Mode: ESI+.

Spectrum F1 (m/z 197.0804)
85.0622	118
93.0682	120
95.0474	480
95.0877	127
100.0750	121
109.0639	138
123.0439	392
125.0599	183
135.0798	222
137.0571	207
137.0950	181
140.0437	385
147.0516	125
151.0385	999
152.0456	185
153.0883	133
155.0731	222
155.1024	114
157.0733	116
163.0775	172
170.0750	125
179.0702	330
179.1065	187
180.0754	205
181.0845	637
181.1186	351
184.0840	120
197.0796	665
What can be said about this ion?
Composition C10H13O4+; not identified further. Observed at 2.2 min.

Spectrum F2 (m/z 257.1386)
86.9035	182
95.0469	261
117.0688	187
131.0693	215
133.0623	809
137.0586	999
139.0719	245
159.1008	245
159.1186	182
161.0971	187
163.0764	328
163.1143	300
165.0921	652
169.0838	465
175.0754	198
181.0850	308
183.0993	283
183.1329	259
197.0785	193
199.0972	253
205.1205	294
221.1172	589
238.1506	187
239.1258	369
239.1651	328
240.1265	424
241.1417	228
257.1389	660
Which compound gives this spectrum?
Best ion formula, uncertain: C13H21O5+. Observed at 2.3 min.

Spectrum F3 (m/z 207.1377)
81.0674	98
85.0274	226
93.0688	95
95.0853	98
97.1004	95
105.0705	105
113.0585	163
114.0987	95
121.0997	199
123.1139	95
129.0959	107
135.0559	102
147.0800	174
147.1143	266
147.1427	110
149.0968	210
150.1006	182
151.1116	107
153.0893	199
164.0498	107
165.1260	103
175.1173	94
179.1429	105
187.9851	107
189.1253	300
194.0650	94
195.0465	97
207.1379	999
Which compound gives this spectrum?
Composition C13H19O2+; not identified further. Observed at 2.4 min.

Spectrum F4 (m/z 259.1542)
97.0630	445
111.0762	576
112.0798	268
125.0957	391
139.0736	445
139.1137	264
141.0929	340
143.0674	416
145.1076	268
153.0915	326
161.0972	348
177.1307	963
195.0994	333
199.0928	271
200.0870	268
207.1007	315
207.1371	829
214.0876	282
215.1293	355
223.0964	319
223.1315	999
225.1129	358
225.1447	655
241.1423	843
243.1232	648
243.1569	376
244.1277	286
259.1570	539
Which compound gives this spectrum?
Mass differences fit H2O to 241.1423, 2 H2O to 223.1315. No formula scored well. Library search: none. Observed at 2.5 min.

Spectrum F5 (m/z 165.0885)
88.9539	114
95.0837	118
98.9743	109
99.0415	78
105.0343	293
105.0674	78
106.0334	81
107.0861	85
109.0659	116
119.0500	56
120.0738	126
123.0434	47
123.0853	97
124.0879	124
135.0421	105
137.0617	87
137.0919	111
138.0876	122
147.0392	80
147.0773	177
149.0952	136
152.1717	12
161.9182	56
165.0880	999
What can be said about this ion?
Mass differences fit H2O to 147.0773, CO to 137.0919, C2H4O2 to 105.0674. No formula scored well. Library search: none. Observed at 2.6 min.

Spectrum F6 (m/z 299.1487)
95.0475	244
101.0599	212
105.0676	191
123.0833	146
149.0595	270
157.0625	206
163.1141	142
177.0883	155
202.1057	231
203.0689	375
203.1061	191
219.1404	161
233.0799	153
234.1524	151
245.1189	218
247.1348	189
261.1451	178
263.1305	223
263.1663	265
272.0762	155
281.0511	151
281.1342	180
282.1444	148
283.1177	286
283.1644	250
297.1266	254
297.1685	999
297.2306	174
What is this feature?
Best ion formula, uncertain: C15H23O6+. A better scan would help confirm this. Much of the strong signal is not assigned to this ion. Observed at 2.6 min.

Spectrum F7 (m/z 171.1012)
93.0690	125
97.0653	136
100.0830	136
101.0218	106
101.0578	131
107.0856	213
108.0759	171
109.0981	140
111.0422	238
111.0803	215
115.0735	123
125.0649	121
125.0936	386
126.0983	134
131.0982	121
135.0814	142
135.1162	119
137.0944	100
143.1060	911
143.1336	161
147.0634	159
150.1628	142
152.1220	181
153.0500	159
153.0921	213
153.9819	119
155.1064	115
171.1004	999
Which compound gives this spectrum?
Best ion formula, uncertain: C9H15O3+. Observed at 2.7 min.

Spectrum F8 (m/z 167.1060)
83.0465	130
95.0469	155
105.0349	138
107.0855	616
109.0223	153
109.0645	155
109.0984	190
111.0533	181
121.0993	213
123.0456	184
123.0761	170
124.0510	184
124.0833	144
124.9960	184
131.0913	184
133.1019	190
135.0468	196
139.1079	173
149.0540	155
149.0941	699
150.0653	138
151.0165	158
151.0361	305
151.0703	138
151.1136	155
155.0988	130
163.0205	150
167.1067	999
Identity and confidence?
Composition C10H15O2+; not identified further. A better scan would help confirm this. Observed at 2.8 min.

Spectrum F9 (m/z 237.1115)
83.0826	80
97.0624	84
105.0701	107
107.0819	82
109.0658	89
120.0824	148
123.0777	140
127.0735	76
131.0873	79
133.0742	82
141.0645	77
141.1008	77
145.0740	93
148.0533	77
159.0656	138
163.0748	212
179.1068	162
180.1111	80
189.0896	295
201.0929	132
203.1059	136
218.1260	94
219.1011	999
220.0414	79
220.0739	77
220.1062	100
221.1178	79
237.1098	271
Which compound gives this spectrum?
Formula candidates: C13H17O4+ 0.94. Top candidate: [M+H]+ of C13H16O4. Under C13H17O4+: fragments: 219.1011 C13H15O3+, 189.0896 C12H13O2+, 179.1068 C11H15O2+, 163.0748 C10H11O2+, 105.0701 C8H9+. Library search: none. Observed at 2.8 min.

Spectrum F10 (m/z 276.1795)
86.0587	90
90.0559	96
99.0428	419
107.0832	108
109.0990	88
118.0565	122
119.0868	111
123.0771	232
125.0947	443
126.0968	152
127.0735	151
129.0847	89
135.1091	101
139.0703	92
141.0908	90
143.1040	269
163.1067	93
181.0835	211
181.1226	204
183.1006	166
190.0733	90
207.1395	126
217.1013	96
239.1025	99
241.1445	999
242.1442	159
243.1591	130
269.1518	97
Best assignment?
Small ions: 141.0908 C8H13O2+. No formula scored well. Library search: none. Observed at 2.8 min.

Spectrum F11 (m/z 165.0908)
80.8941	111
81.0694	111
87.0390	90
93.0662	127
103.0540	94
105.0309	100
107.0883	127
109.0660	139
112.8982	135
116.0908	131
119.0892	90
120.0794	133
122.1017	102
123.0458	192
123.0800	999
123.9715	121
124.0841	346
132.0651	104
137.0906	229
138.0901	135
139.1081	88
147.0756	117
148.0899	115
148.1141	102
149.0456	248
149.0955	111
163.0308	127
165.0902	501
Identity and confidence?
Mass differences fit C2H2O to 123.0800. Small ions: 103.0540 C8H7+, 81.0694 C6H9+. No formula scored well. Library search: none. Observed at 2.9 min.

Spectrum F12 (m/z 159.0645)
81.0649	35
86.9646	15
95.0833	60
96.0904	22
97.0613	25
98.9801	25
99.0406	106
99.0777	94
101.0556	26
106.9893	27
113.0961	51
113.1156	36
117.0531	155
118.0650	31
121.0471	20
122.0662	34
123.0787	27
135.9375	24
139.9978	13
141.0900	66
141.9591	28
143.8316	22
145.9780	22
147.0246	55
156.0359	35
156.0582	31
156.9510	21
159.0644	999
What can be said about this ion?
Mass differences fit C2H2O to 117.0531. No formula scored well. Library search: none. Observed at 2.9 min.

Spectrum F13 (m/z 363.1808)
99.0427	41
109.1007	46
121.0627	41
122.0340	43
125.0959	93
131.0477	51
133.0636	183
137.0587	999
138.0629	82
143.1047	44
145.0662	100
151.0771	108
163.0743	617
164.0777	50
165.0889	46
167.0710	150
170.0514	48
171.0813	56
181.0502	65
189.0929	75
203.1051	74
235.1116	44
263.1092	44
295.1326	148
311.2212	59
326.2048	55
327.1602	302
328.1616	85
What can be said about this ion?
C20H27O6+; most likely C20H26O6 as [M+H]+. No structure assigned. A better scan would help confirm this. Observed at 3.0 min.
Peaks: 99.0427 C5H7O2+; 109.1007 C8H13+; 125.0959 C8H13O+; 131.0477 C9H7O+; 133.0636 C9H9O+; 137.0587 C8H9O2+; 163.0743 C10H11O2+; 203.1051 C13H15O2+ (C7H12O4 lost); 235.1116 C17H15O+ (C3H12O5 lost); 295.1326 C19H19O3+ (CH8O3 lost)
Possible structures for C20H26O6 [M+H]+ (probability): Secoisolariciresinol, COc1cc(CC(CO)C(CO)Cc2ccc(O)c(OC)c2)ccc1O (0.29); Tetrahydrodehydrodiconiferyl alcohol, COc1cc(CC(CO)c2cc(CCCO)cc(OC)c2O)ccc1O (0.08); COc1cc(CC(CO)C(CO)Cc2ccc(O)c(CO)c2)ccc1O (0.04); other (0.59)

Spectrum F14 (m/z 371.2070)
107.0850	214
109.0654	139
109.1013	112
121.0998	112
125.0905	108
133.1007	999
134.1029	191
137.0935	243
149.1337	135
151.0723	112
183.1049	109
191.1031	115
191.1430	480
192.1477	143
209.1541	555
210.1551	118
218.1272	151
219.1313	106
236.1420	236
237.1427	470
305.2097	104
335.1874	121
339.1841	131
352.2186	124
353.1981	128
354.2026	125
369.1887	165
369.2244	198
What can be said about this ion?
Composition C19H31O7+; not identified further. Observed at 3.1 min.

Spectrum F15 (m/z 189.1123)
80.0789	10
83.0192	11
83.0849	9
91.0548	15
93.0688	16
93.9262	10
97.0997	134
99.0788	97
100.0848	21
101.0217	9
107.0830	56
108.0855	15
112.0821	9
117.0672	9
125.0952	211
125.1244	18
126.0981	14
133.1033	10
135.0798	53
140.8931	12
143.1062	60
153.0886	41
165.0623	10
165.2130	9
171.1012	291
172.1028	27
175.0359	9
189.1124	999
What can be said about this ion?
Tentatively Azelaic acid, O=C(O)CCCCCCCC(=O)O (C9H16O4, [M+H]+). Class: Fatty Acyls. A better scan would help confirm this. Observed at 3.2 min.
Peaks: 91.0548 C7H7+ (C2H10O4 lost); 93.0688 C7H9+ (C2H8O4 lost); 125.0952 C8H13O+ (CH2O2 + H2O lost); 135.0798 C9H11O+ (3 H2O lost); 143.1062 C8H15O2+ (CH2O2 lost); 171.1012 C9H15O3+ (H2O lost); 189.1124 precursor
Possible structures for C9H16O4 [M+H]+ (probability): Azelaic acid, O=C(O)CCCCCCCC(=O)O (0.64); other (0.36)

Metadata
Organism: Homo sapiens
Instrument: maXis
Study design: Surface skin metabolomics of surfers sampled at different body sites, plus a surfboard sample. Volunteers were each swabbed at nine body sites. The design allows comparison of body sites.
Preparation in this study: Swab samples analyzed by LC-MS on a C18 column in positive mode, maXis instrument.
Sample metadata: material: skin swab, hand; method: C18 column, positive mode, maXis
Project: Surferbiome London
Keywords: surferbiome, american gut
